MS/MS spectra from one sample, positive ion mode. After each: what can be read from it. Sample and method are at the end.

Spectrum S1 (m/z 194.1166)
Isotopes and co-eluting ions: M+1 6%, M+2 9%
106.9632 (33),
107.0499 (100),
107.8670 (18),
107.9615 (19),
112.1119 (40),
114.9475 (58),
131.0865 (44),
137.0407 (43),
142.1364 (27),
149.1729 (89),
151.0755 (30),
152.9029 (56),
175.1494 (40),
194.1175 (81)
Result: Best ion formula, uncertain: C11H16NO2+. Much of the strong signal is not assigned to this ion. tR 8.3 min. Energy setting: 15.

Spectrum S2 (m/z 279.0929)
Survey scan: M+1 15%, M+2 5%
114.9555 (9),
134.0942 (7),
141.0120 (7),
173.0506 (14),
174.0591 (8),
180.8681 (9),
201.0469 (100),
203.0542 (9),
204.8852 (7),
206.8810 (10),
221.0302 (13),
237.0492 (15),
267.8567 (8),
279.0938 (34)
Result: [M+H]+ of C18H15OP; best candidate, uncertain: Triphenylphosphine oxide, O=P(c1ccccc1)(c1ccccc1)c1ccccc1. Confidence 0.62. tR 5.7 min. Energy setting: 15.
Peak assignments: m/z 279.0938 precursor | m/z 201.0469 C12H10OP+ (C6H6 lost)
Chance of each structure for C18H15OP [M+H]+: 0.62 Triphenylphosphine oxide, O=P(c1ccccc1)(c1ccccc1)c1ccccc1 | 0.04 2-diphenylphosphanylphenol, Oc1ccccc1P(c1ccccc1)c1ccccc1 | 0.34 none of these

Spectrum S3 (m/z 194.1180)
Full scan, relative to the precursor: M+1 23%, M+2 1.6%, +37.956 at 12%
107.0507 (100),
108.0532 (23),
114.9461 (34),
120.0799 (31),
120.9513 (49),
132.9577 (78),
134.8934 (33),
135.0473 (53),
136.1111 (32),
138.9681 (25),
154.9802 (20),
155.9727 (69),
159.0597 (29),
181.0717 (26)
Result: Best ion formula, uncertain: C11H16NO2+. The call may need more than this one scan. Much of the strong signal is not assigned to this ion. tR 6.9 min. Energy setting: 15.

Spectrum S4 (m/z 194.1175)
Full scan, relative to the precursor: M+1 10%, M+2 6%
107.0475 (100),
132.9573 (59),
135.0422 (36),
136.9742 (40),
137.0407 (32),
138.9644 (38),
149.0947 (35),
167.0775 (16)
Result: Best ion formula, uncertain: C11H16NO2+. Much of the strong signal is not assigned to this ion. tR 7.5 min. Energy setting: 15.

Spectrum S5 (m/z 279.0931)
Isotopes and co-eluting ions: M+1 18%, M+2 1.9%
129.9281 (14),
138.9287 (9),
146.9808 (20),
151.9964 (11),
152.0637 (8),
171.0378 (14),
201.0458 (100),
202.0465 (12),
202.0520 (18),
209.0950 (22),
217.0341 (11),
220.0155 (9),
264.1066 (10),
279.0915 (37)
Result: [M+H]+ of C18H15OP; best candidate, uncertain: Triphenylphosphine oxide, O=P(c1ccccc1)(c1ccccc1)c1ccccc1. tR 6.6 min. Energy setting: 15.

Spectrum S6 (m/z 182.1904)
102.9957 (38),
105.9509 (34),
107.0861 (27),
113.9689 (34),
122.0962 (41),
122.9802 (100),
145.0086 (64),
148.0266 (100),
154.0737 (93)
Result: Best ion formula, uncertain: C12H24N+. Much of the strong signal is not assigned to this ion. The spectrum may be mixed. tR 8.5 min. Energy setting: 15.

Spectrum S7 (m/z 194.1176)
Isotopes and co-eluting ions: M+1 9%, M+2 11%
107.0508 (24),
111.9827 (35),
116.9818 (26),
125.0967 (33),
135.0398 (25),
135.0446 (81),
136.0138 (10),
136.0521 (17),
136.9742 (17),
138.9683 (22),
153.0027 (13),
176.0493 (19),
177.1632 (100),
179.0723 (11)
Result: Best ion formula, uncertain: C11H16NO2+. The call may need more than this one scan. Much of the strong signal is not assigned to this ion. tR 9.4 min. Energy setting: 15.

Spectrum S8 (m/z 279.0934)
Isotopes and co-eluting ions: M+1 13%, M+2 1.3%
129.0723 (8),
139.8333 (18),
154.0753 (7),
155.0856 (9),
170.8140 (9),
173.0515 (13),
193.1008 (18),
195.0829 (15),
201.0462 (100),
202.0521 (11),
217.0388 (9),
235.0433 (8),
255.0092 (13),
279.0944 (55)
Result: [M+H]+ of C18H15OP; best candidate, uncertain: Triphenylphosphine oxide, O=P(c1ccccc1)(c1ccccc1)c1ccccc1. Confidence 0.62. tR 8.2 min. Energy setting: 15.
Peak assignments: m/z 279.0944 precursor | m/z 201.0462 C12H10OP+ (C6H6 lost)
Chance of each structure for C18H15OP [M+H]+: 0.62 Triphenylphosphine oxide, O=P(c1ccccc1)(c1ccccc1)c1ccccc1 | 0.38 none of these

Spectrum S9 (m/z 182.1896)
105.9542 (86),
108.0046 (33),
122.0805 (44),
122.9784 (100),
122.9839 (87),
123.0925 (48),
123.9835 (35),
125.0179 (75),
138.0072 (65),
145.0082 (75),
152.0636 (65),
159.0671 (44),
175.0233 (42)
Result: Best ion formula, uncertain: C12H24N+. Much of the strong signal is not assigned to this ion. The spectrum may be mixed. tR 5.5 min. Energy setting: 15.

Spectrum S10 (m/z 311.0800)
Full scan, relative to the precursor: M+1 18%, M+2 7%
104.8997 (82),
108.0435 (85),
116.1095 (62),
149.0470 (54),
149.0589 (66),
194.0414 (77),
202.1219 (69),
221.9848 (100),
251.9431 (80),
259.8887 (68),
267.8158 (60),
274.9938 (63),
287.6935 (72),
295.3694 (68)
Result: Best ion formula, uncertain: C12H15N4O4S+. Much of the strong signal is not assigned to this ion. tR 5.8 min. Energy setting: 15.

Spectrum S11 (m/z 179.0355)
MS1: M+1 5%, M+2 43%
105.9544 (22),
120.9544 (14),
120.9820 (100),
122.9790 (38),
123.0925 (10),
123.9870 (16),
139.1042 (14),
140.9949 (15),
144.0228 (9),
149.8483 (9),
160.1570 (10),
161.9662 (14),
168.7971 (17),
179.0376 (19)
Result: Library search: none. No formula scored well. tR 7.3 min. Energy setting: 15.

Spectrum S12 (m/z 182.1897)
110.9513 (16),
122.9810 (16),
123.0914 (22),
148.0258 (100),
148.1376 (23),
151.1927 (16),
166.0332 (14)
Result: Best ion formula, uncertain: C12H24N+. Much of the strong signal is not assigned to this ion. The spectrum may be mixed. tR 9.8 min. Energy setting: 15.

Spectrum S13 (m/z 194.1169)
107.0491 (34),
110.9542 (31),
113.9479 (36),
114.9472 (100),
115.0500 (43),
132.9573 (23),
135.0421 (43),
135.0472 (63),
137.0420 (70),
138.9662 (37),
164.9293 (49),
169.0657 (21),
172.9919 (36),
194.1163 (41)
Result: Best ion formula, uncertain: C11H16NO2+. This scan alone may not settle the call. Much of the strong signal is not assigned to this ion. The spectrum may be mixed. tR 8.0 min. Energy setting: 15.

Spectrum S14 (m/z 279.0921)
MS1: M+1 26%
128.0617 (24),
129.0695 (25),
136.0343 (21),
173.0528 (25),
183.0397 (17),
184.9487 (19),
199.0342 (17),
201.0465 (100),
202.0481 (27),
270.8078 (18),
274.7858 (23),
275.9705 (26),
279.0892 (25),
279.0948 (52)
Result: Best structure, with high confidence: Triphenylphosphine oxide, O=P(c1ccccc1)(c1ccccc1)c1ccccc1 (C18H15OP, [M+H]+). tR 9.2 min. Energy setting: 15.

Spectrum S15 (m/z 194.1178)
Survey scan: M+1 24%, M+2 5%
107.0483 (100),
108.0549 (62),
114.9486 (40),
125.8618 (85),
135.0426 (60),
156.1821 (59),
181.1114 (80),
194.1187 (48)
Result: Best ion formula, uncertain: C11H16NO2+. The call may need more than this one scan. tR 9.9 min. Energy setting: 15.

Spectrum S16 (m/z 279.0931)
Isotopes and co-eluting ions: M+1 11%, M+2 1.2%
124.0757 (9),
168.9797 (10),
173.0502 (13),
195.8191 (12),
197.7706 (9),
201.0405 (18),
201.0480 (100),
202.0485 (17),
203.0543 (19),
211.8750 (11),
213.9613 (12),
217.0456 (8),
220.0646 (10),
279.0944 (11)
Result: [M+H]+ of C18H15OP; best candidate, uncertain: Triphenylphosphine oxide, O=P(c1ccccc1)(c1ccccc1)c1ccccc1. tR 8.0 min. Energy setting: 15.

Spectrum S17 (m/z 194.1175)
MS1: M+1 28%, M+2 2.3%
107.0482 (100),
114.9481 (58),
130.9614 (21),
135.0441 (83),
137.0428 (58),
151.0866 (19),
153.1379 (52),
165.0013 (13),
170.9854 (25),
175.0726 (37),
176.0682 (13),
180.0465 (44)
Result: The ion is C11H16NO2+. Much of the strong signal is not assigned to this ion. tR 9.2 min. Energy setting: 15.

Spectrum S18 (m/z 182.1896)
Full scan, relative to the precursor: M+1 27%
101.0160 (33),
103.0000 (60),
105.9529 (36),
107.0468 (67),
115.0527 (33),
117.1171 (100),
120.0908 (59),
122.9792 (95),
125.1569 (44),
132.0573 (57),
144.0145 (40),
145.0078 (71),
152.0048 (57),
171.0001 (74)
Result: Best ion formula, uncertain: C12H24N+. Much of the strong signal is not assigned to this ion. tR 9.1 min. Energy setting: 15.

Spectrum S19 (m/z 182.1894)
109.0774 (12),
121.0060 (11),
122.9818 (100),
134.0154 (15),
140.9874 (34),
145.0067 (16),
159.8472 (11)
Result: Best ion formula, uncertain: C12H24N+. Much of the strong signal is not assigned to this ion. The spectrum may be mixed. tR 8.8 min. Energy setting: 15.

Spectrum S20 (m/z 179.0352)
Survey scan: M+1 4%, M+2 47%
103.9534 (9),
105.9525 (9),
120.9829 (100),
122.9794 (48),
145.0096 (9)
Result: Reads as inorganic or metal-containing ion. Confidence 0.80. tR 8.4 min. Energy setting: 15.

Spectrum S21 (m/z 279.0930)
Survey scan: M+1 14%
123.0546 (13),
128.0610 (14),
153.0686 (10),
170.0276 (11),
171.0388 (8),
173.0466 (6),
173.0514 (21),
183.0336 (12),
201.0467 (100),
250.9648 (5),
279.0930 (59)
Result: [M+H]+ of C18H15OP; best candidate, uncertain: Triphenylphosphine oxide, O=P(c1ccccc1)(c1ccccc1)c1ccccc1. This scan alone may not settle the call. Confidence 0.67. tR 10.2 min. Energy setting: 15.
Peak assignments: m/z 279.0930 precursor | m/z 201.0467 C12H10OP+ (C6H6 lost)
Chance of each structure for C18H15OP [M+H]+: 0.67 Triphenylphosphine oxide, O=P(c1ccccc1)(c1ccccc1)c1ccccc1 | 0.33 none of these

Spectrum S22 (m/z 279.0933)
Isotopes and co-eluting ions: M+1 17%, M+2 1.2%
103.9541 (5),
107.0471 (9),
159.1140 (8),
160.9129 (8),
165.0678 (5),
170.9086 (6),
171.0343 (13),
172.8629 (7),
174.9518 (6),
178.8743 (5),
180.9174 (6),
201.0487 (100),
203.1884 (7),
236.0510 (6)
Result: The ion is C18H16OP+. This scan alone may not settle the call. Much of the strong signal is not assigned to this ion. tR 6.0 min. Energy setting: 15.

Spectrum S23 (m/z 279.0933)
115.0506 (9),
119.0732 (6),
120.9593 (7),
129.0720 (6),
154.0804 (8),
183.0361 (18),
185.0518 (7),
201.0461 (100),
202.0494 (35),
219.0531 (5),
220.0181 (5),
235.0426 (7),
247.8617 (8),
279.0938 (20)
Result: Best ion formula, uncertain: C18H16OP+. The call may need more than this one scan. Confidence 0.65. tR 11.0 min. Energy setting: 15.
Peak assignments: m/z 279.0938 precursor | m/z 201.0461 C12H10OP+ (C6H6 lost)

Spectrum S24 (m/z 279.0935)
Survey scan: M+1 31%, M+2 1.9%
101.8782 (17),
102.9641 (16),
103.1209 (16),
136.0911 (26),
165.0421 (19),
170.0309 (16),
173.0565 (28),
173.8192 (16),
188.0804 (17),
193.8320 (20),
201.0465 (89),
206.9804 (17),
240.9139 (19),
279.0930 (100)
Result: [M+H]+ of C18H15OP; best candidate, uncertain: Triphenylphosphine oxide, O=P(c1ccccc1)(c1ccccc1)c1ccccc1. Much of the strong signal is not assigned to this ion. tR 8.9 min. Energy setting: 15.

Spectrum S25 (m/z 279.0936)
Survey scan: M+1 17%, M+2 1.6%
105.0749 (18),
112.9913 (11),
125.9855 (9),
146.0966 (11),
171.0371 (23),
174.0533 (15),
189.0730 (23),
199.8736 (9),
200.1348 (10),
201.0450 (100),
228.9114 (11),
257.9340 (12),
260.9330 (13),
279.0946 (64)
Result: The ion is C18H16OP+. This scan alone may not settle the call. tR 10.7 min. Energy setting: 15.

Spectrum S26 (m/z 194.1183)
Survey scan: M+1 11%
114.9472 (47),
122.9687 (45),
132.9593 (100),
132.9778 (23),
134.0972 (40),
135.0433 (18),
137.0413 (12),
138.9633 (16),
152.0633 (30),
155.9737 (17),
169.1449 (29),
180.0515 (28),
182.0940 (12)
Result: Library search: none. No formula scored well. Neutral losses: C2H4O2 to 134.0972. tR 6.0 min. Energy setting: 15.

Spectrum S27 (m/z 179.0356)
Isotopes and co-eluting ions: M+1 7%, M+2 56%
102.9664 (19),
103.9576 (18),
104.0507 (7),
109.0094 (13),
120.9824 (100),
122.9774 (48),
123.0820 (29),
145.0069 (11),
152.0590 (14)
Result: Reads as inorganic or metal-containing ion. Confidence 0.80. tR 9.2 min. Energy setting: 15.

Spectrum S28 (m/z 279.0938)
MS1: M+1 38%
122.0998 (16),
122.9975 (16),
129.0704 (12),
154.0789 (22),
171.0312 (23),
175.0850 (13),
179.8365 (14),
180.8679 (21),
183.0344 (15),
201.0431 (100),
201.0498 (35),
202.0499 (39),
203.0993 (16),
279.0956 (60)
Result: The ion is C18H16OP+. Much of the strong signal is not assigned to this ion. tR 9.7 min. Energy setting: 15.

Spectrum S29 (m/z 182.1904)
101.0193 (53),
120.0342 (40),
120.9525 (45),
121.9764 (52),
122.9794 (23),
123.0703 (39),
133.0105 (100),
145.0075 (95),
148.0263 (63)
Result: Best ion formula, uncertain: C12H24N+. Much of the strong signal is not assigned to this ion. The spectrum may be mixed. tR 8.1 min. Energy setting: 15.

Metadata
Mass spectrometer: Waters SYNAPT G2-S
